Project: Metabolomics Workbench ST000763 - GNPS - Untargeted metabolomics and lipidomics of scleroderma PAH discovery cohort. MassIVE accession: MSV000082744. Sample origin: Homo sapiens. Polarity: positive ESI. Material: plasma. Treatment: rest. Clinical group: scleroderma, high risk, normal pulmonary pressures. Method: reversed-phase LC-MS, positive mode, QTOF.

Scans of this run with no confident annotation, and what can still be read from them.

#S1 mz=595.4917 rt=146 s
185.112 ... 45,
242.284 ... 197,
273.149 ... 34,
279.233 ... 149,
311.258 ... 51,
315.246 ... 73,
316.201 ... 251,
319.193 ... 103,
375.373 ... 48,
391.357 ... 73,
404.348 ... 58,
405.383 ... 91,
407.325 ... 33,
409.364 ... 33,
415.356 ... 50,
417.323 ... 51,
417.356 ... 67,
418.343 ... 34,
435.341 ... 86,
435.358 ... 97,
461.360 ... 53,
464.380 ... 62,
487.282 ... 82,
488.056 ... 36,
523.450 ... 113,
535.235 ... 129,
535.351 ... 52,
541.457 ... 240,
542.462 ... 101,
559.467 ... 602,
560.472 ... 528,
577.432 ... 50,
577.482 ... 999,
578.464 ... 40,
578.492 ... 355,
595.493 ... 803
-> Best ion formula, uncertain: C36H67O6+. A better scan would help confirm this.

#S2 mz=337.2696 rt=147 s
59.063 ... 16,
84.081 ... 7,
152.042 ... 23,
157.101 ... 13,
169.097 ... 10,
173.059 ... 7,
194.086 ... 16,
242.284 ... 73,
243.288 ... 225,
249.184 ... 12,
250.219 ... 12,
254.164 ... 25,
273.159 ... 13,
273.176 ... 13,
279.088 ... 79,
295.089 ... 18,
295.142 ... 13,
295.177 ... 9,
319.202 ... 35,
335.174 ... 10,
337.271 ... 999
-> Composition C19H38NaO3+; not identified further. Another ion of the same compound would help confirm this.

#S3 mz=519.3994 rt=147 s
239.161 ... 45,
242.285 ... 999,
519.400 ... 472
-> Tentative formulas, best first: C27H55N2O7+, score 0.22. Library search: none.

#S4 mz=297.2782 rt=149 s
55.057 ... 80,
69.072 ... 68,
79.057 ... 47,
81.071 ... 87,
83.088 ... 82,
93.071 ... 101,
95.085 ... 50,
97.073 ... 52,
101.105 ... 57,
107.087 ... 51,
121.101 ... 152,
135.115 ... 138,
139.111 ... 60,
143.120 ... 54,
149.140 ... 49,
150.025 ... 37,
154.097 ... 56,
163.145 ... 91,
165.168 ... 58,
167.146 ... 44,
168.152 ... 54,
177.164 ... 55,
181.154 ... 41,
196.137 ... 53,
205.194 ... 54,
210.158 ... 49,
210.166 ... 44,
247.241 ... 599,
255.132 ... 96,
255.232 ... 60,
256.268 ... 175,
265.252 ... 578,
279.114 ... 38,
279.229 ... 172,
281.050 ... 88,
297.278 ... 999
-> Likely the lipid FA 18:1 methyl ester (C19H36O2, [M+H]+).
Peak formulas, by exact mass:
  297.278: C19H37O2+ (precursor)
  265.252: C18H33O+
  255.232: C16H31O2+
  247.241: C18H31+
  121.101: C9H13+
  95.085: C7H11+
  81.071: C6H9+

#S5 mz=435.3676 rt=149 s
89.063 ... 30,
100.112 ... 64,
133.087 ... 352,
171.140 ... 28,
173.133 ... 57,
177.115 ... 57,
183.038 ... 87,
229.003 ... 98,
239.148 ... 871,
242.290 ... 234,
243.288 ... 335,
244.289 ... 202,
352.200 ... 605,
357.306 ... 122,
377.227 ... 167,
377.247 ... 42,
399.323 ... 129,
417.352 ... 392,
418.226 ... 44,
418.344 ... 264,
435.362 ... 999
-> Composition C24H51O6+; not identified further. A better scan would help confirm this.

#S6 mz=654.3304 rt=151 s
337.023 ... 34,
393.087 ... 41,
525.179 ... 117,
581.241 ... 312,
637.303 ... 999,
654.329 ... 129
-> Tentatively CC(C)(C)c1ccc(OP2(=O)OCC3(CO2)COP(=O)(Oc2ccc(C(C)(C)C)cc2C(C)(C)C)OC3)c(C(C)(C)C)c1 (C33H50O8P2, [M+NH4]+).
Peak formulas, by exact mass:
  654.329: C33H54NO8P2+ (precursor)
  637.303: C33H51O8P2+
  581.241: C29H43O8P2+
  525.179: C25H35O8P2+
  393.087: C15H23O8P2+
Structure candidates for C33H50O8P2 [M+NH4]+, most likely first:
  CC(C)(C)c1ccc(OP2(=O)OCC3(CO2)COP(=O)(Oc2ccc(C(C)(C)C)cc2C(C)(C)C)OC3)c(C(C)(C)C)c1: 0.63
  something else: 0.37

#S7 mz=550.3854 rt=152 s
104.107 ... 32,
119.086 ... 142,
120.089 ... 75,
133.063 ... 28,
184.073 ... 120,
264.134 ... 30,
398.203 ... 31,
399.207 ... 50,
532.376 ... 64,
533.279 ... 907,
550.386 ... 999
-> Composition C28H57NO7P+; not identified further.

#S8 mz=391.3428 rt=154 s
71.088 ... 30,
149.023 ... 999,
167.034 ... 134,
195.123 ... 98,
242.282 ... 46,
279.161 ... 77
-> Best ion formula, uncertain: C22H47O5+. A better scan would help confirm this.

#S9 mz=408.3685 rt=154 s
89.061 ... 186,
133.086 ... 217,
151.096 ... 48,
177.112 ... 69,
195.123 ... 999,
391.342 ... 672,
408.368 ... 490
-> Tentatively 2-[2-[2-(2-tetradecoxyethoxy)ethoxy]ethoxy]ethanol, CCCCCCCCCCCCCCOCCOCCOCCOCCO or a related isomer (C22H46O5, [M+NH4]+).
Peak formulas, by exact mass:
  408.368: C22H50NO5+ (precursor)
  391.342: C22H47O5+
  195.123: C8H19O5+
  151.096: C6H15O4+
Structure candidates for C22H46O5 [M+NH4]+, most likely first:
  2-[2-[2-(2-tetradecoxyethoxy)ethoxy]ethoxy]ethanol, CCCCCCCCCCCCCCOCCOCCOCCOCCO: 0.51
  something else: 0.49

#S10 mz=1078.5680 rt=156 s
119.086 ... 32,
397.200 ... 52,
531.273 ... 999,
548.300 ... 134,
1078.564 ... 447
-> Best ion formula, uncertain: C66H80NO12+. Another ion of the same compound would help confirm this. Much of the strong signal is not assigned to this ion.

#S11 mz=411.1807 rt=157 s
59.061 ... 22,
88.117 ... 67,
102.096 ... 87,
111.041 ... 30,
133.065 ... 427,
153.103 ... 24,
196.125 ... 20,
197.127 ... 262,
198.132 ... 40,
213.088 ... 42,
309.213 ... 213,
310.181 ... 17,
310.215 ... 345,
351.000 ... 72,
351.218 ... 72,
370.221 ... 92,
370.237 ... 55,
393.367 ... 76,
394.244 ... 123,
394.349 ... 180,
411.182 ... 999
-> Fragments with one fitting formula: 153.103 C8H13N2O+, 59.061 C2H7N2+. No formula scored well. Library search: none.

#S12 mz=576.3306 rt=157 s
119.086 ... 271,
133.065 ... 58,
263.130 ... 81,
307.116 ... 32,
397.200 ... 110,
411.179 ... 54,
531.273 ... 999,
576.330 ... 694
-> Losses from the precursor: C2H7N to 531.273. Fragments with one fitting formula: 119.086 C9H11+. Tentative formulas, best first: C35H46NO6+, score 0.45; C28H51NO9P+, score 0.19. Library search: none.

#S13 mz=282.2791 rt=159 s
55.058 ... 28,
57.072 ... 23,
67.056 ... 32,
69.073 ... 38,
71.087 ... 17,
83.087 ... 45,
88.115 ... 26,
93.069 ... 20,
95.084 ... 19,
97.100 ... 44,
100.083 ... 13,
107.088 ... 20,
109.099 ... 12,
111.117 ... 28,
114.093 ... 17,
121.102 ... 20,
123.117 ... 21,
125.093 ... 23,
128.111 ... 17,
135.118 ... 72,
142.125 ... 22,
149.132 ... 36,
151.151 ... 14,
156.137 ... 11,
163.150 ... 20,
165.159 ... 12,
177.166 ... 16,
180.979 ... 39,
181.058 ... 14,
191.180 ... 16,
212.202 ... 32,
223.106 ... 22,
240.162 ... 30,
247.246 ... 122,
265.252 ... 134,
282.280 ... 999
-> Likely formula C18H35NO ([M+H]+, ion C18H36NO+).

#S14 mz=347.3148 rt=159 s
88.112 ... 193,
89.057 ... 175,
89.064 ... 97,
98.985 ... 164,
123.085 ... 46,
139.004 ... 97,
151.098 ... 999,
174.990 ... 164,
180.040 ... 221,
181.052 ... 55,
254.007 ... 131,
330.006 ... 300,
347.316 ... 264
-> Best ion formula, uncertain: C20H43O4+. A better scan would help confirm this.

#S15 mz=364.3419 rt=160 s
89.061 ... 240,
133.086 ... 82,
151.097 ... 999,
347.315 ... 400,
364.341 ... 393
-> [M+NH4]+ of C20H42O4; probably 2-[2-(2-tetradecoxyethoxy)ethoxy]ethanol, CCCCCCCCCCCCCCOCCOCCOCCO or a near isomer. Class: Organooxygen compounds.
Peak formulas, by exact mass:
  364.341: C20H46NO4+ (precursor)
  347.315: C20H43O4+
  151.097: C6H15O4+
Structure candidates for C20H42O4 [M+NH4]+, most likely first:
  2-[2-(2-tetradecoxyethoxy)ethoxy]ethanol, CCCCCCCCCCCCCCOCCOCCOCCO: 0.72
  something else: 0.28

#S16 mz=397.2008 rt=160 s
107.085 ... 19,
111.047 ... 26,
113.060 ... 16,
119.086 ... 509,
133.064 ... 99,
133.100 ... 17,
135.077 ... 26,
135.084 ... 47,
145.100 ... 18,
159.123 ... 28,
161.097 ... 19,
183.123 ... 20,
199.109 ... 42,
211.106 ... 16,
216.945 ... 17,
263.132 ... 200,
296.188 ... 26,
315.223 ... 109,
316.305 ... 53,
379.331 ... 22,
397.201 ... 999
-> Composition C24H29O5+; not identified further. A better scan would help confirm this.
Peak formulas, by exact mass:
  397.201: C24H29O5+ (precursor)
  133.064: C9H9O+
  119.086: C9H11+
Structure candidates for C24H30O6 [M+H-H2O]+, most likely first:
  Dimethyldibenzylidene sorbitol, Cc1ccc(C2OC3COC(c4ccc(C)c(C)c4)OC3C(C(O)CO)O2)cc1C: 0.17
  Cc1ccc(C)c(C2OC3COC(c4cc(C)ccc4C)OC3C(C(O)CO)O2)c1: 0.06
  something else: 0.77
